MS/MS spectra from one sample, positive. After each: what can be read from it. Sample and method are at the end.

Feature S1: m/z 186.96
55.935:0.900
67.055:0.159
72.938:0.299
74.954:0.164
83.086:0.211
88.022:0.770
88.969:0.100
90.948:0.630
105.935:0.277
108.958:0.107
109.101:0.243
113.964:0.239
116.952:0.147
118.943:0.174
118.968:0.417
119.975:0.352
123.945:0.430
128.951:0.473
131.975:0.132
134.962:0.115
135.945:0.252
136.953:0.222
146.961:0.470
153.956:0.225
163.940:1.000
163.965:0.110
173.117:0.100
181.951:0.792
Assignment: Reads as inorganic or metal-containing ion. Observed at 3.3 min.

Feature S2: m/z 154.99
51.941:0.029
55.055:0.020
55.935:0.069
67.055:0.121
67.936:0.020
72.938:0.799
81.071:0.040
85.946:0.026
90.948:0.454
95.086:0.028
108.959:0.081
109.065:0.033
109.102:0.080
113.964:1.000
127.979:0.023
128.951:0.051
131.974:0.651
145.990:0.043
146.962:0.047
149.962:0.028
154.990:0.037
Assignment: Reads as inorganic or metal-containing ion. Observed at 3.3 min.

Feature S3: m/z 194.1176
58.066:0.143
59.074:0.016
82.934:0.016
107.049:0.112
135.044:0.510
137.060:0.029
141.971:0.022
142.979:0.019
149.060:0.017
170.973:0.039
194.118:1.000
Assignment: By mass alone: 107.049 C7H7O+. Formula: undetermined. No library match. Observed at 3.3 min.

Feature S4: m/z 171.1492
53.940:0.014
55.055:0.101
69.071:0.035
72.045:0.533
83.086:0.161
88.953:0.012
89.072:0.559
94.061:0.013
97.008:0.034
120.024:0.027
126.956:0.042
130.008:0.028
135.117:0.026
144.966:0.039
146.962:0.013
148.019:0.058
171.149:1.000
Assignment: By mass alone: 89.072 C3H9N2O+, 83.086 C6H11+. Formula: undetermined. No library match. Observed at 3.3 min.

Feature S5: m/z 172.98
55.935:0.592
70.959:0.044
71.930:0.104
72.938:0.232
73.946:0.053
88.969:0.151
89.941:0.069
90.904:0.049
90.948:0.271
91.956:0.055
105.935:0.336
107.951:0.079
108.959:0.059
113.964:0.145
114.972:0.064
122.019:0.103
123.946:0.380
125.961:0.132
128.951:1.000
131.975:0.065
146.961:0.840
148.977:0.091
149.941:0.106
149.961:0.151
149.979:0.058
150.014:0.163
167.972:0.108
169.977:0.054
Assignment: Reads as inorganic or metal-containing ion. Observed at 3.3 min.

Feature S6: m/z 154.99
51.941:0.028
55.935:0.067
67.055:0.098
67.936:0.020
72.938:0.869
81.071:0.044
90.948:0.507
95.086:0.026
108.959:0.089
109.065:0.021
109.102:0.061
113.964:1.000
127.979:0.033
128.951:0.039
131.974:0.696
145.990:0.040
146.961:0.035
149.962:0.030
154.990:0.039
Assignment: Reads as inorganic or metal-containing ion. Observed at 3.3 min.

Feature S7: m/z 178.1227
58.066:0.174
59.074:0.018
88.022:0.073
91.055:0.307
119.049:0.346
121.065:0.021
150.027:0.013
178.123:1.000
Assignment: By mass alone: 121.065 C8H9O+, 91.055 C7H7+. Formula: undetermined. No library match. Observed at 3.3 min.

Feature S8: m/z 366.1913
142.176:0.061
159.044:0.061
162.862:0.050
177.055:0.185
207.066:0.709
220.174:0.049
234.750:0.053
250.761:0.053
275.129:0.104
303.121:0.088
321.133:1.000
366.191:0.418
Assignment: Formula: undetermined. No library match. Observed at 3.3 min.

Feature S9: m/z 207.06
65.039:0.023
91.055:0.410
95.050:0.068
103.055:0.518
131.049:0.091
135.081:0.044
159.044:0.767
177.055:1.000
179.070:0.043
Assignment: Probably not a sample metabolite as such: calcium adduct ion, CaC6H17NO2S+. Observed at 3.3 min.

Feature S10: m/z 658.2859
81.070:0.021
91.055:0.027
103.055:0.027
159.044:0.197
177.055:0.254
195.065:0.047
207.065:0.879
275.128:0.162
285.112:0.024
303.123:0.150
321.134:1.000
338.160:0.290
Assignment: Formula: undetermined. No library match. Observed at 3.3 min.

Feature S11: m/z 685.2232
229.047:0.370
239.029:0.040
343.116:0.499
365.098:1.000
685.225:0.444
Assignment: Formula: undetermined. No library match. Observed at 3.4 min.

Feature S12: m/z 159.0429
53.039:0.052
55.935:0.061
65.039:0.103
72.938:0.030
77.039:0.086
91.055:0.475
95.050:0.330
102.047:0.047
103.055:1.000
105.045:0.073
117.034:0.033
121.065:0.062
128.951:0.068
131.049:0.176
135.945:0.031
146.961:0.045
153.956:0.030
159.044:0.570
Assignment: By mass alone: 131.049 C9H7O+, 105.045 C6H5N2+, 103.055 C8H7+, 95.050 C6H7O+, 91.055 C7H7+, 77.039 C6H5+. Formula: undetermined. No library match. Observed at 3.4 min.

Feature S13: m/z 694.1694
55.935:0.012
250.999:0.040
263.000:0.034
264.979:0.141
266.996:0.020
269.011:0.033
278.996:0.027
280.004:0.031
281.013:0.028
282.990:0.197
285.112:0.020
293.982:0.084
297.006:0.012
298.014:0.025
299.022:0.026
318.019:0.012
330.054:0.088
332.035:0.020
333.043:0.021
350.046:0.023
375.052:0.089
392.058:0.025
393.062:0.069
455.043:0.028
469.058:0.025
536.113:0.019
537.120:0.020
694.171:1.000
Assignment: Formula: undetermined. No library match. Observed at 3.4 min.

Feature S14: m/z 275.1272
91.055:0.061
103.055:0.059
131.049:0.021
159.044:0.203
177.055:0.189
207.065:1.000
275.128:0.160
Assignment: By mass alone: 103.055 C8H7+, 91.055 C7H7+. Formula: undetermined. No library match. Observed at 3.4 min.

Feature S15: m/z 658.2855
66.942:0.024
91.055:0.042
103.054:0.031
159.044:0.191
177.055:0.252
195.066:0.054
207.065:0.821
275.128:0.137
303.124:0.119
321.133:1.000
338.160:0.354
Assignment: Formula: undetermined. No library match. Observed at 3.4 min.

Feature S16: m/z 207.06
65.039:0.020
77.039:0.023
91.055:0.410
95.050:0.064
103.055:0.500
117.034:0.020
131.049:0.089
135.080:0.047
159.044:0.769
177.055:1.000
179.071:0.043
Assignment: Probably not a sample metabolite as such: calcium adduct ion, CaC6H17NO2S+. Observed at 3.4 min.

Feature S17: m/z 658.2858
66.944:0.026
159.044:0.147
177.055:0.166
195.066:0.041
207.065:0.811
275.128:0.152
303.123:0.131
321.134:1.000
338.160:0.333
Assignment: Formula: undetermined. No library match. Observed at 3.4 min.

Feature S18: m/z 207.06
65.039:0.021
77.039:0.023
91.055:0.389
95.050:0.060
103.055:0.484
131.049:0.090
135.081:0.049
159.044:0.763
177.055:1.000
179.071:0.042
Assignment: Probably not a sample metabolite as such: calcium adduct ion, CaC6H17NO2S+. Observed at 3.4 min.

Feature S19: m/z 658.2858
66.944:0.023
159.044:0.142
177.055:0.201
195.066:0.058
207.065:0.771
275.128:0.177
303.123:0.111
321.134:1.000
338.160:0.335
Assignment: Formula: undetermined. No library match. Observed at 3.5 min.

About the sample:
Sample origin: Penicillium brevicompactum
MS platform: Q Exactive Plus
Study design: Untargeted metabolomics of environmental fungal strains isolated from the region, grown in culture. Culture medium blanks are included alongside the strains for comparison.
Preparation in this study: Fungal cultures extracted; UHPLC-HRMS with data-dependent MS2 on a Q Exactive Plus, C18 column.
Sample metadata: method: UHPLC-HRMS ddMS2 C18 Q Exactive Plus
Title: environmental fungi dataset 01
Repository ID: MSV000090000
